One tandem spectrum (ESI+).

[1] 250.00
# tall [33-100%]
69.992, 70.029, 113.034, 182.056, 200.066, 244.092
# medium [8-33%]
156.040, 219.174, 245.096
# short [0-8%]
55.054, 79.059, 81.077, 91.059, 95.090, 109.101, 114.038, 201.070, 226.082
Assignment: Likely siloxane background ion. A better scan would help confirm this. Estimated probability 0.93. Retention 16.1 min.

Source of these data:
Mass spectrometer: Q Exactive HF-X
Study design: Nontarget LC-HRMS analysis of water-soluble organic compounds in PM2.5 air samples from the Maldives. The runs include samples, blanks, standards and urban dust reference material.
Sample metadata: material: retention time index standard mix; extract: water (water-soluble organic compounds); run type: standard
Project: MCOH LC-Orbitrap HRMS ESI+ WSOC Dataset
Repository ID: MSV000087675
